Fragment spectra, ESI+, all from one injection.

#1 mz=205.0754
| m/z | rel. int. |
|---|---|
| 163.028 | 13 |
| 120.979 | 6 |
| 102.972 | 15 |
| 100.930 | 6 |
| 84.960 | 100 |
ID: Reads as inorganic or metal-containing ion. Confidence 0.80. RT 101 s.

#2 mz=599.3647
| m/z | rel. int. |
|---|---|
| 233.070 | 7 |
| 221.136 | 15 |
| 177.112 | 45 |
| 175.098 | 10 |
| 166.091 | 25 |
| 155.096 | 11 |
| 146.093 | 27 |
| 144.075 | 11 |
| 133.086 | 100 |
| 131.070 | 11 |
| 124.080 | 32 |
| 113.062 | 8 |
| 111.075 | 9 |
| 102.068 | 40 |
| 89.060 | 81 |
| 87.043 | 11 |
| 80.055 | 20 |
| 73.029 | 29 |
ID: By mass alone: 133.086 C6H13O3+, 131.070 C6H11O3+, 89.060 C4H9O2+, 87.043 C4H7O2+. RT 322 s.

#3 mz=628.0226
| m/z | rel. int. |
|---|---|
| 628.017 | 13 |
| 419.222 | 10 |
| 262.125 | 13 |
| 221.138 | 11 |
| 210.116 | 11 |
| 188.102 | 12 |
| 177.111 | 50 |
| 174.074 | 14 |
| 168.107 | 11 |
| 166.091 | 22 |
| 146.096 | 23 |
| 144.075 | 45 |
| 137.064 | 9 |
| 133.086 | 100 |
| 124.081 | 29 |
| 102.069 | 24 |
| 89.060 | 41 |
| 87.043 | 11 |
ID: By mass alone: 146.096 C10H12N+, 89.060 C4H9O2+. RT 322 s.

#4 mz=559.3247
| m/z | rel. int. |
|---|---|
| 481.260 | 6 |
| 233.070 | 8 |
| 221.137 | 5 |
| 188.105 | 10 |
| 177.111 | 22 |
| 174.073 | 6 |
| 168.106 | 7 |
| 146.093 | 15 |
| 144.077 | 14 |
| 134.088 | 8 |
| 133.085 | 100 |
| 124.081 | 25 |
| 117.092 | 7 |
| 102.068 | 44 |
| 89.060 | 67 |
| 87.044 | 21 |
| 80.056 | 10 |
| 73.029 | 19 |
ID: By mass alone: 89.060 C4H9O2+, 87.044 C4H7O2+. RT 319 s.

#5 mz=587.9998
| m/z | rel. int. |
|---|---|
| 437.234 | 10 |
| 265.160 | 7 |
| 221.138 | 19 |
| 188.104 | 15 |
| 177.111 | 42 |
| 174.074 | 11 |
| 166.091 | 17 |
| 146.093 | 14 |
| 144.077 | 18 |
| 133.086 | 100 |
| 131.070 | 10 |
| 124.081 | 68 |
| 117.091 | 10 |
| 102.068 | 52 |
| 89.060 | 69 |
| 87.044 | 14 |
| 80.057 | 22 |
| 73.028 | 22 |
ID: By mass alone: 144.077 C5H10N3O2+, 133.086 C6H13O3+, 89.060 C4H9O2+, 87.044 C4H7O2+, 73.028 C3H5O2+. RT 321 s.

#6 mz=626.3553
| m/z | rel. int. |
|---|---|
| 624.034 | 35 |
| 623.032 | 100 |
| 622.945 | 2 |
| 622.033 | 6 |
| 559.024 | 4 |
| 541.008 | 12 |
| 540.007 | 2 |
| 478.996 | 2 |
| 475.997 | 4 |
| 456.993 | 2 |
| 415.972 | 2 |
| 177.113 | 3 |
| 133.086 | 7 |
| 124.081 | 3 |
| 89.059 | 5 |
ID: Ion formula probably C33H48N5O7+. This ion alone may not settle the call. Some main peaks are unassigned, so the spectrum may be mixed. RT 276 s.

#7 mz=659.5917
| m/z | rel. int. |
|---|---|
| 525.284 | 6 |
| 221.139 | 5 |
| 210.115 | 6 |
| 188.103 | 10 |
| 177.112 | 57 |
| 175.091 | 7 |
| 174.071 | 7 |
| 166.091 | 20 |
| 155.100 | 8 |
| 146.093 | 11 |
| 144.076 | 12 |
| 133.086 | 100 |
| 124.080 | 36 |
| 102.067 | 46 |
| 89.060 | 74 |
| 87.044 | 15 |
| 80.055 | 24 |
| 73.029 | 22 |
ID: By mass alone: 133.086 C6H13O3+, 89.060 C4H9O2+, 87.044 C4H7O2+, 73.029 C3H5O2+. RT 318 s.

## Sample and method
Instrument: maXis
Run details: material: standard mix; run type: standard; method: C18 positive ESI maXis
Dataset: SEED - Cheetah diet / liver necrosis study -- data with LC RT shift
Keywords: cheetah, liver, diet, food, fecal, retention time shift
